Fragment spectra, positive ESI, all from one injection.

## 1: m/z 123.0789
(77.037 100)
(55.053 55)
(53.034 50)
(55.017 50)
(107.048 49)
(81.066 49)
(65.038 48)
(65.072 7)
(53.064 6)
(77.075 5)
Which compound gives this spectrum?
Ion C8H11O+, likely [M+H]+ of C8H10O; structure open. Confidence 0.79. tR 37.5 min.
Annotated peaks: 107.048 C7H7O+ (loss of CH4); 77.037 C6H5+ (loss of C2H6O); 65.038 C5H5+ (loss of C3H6O); 55.053 C4H7+ (loss of C4H4O); 55.017 C3H3O+ (loss of C5H8)
Candidates for C8H10O [M+H]+, with the chance of each: 3,4-Xylenol, Cc1ccc(O)cc1C, p=0.11; 2,6-Xylenol, Cc1cccc(C)c1O, p=0.06; 2,3-dimethylphenol, Cc1cccc(O)c1C, p=0.05; not listed, p=0.78

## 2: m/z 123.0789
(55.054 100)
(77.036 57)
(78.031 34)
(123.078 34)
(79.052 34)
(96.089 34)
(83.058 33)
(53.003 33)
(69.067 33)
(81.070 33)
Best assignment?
Best ion formula, uncertain: C8H11O+. This scan alone may not settle the call. Much of the strong signal is not assigned to this ion. tR 37.7 min.

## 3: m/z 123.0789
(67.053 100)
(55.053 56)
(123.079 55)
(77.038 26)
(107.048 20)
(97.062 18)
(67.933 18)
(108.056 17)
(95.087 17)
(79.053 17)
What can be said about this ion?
Best ion formula, uncertain: C8H11O+. Confidence 0.77. tR 37.3 min.
Annotated peaks: 123.079 C8H11O+ (precursor); 108.056 C7H8O+•; 107.048 C7H7O+ (loss of CH4); 79.053 C6H7+ (loss of C2H4O); 77.038 C6H5+ (loss of C2H6O); 67.053 C5H7+ (loss of C3H4O); 55.053 C4H7+ (loss of C4H4O)
Candidates for C8H10O [M+H]+, with the chance of each: 7-methylbicyclo[3.2.0]hept-4-en-6-one, CC1C(=O)C2=CCCC21, p=0.04; tetracyclo[5.1.0.01,3.04,6]octan-5-ol, OC1C2C1C1CC13CC23, p=0.03; 2,4-dimethylphenol, Cc1ccc(O)c(C)c1, p=0.03; not listed, p=0.90

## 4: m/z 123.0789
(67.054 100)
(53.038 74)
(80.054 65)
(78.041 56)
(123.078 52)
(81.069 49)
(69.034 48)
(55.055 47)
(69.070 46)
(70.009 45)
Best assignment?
Precursor loses C2H2O to 81.069. By mass alone: 81.069 C6H9+, 69.070 C5H9+, 69.034 C4H5O+, 67.054 C5H7+, 53.038 C4H5+. tR 37.6 min.

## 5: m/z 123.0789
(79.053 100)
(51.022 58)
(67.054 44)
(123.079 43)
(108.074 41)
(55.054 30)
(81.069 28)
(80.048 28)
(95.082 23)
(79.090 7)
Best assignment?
Best ion formula, uncertain: C8H11O+. Confidence 0.79. tR 37.5 min.
Annotated peaks: 123.079 C8H11O+ (precursor); 81.069 C6H9+ (loss of C2H2O); 79.053 C6H7+ (loss of C2H4O); 67.054 C5H7+ (loss of C3H4O); 55.054 C4H7+ (loss of C4H4O); 51.022 C4H3+ (loss of C4H8O)
Candidates for C8H10O [M+H]+, with the chance of each: octa-4,6,7-trienal, C=C=CC=CCCC=O, p=0.14; oct-2-en-6-ynal, CC#CCCC=CC=O, p=0.05; not listed, p=0.81

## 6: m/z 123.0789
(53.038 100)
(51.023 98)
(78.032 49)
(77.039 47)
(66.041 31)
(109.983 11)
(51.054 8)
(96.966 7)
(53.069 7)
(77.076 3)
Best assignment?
Ion C8H11O+, likely [M+H]+ of C8H10O; structure open. This scan alone may not settle the call. Confidence 0.88. tR 37.6 min.
Annotated peaks: 77.039 C6H5+ (loss of C2H6O); 53.038 C4H5+ (loss of C4H6O); 51.023 C4H3+ (loss of C4H8O)

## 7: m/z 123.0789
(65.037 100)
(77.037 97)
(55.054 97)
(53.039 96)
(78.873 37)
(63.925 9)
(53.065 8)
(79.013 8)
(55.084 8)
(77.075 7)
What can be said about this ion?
Ion formula C8H11O+; adduct and structure open. This scan alone may not settle the call. tR 37.3 min.

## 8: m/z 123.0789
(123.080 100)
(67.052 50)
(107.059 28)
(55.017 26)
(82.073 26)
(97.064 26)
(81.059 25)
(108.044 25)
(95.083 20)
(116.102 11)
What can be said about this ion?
Best ion formula, uncertain: C8H11O+. This scan alone may not settle the call. Much of the strong signal is not assigned to this ion. tR 37.3 min.

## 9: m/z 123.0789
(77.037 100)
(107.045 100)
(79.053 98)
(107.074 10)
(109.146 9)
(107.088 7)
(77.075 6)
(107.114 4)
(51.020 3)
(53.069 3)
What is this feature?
Ion formula C8H11O+; adduct and structure open. This scan alone may not settle the call. Much of the strong signal is not assigned to this ion. tR 37.4 min.

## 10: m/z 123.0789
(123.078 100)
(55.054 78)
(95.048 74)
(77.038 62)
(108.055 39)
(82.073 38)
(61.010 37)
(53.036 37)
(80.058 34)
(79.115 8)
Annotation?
Precursor loses C2H4 to 95.048, C2H6O to 77.038. Tentative formulas, best first: C8H11O+ (41% of fragment height). If right, neutral C8H10O, [M+H]+. Under C8H11O+: fragment formulas: 95.048 C6H7O+, 77.038 C6H5+, 55.054 C4H7+. tR 37.6 min.

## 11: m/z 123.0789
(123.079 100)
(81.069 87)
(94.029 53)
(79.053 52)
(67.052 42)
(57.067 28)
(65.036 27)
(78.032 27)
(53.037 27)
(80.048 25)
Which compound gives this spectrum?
Best ion formula, uncertain: C8H11O+. tR 37.4 min.

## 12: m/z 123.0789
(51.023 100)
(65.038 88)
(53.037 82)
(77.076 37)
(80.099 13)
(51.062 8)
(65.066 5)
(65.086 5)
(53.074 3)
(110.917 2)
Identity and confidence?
Best ion formula, uncertain: C8H11O+. Confidence 0.69. tR 37.3 min.
Annotated peaks: 65.038 C5H5+ (loss of C3H6O); 53.037 C4H5+ (loss of C4H6O); 51.023 C4H3+ (loss of C4H8O)

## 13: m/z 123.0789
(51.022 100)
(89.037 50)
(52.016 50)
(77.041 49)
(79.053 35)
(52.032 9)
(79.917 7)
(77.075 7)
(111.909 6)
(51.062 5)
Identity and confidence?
Ion formula C8H11O+; adduct and structure open. This scan alone may not settle the call. Much of the strong signal is not assigned to this ion. tR 37.6 min.

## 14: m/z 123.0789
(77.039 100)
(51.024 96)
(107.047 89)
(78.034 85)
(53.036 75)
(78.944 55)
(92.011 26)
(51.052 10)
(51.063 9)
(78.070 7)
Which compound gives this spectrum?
Ion C8H11O+, likely [M+H]+ of C8H10O; structure open. Much of the strong signal is not assigned to this ion. tR 37.4 min.

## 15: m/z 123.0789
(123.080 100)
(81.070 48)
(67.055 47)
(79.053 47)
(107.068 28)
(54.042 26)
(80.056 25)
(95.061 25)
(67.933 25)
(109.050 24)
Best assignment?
Best ion formula, uncertain: C8H11O+. Much of the strong signal is not assigned to this ion. tR 37.4 min.

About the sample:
Instrument: 6520 Quadrupole Time-of-Flight LC/MS
Run type: blank
Title: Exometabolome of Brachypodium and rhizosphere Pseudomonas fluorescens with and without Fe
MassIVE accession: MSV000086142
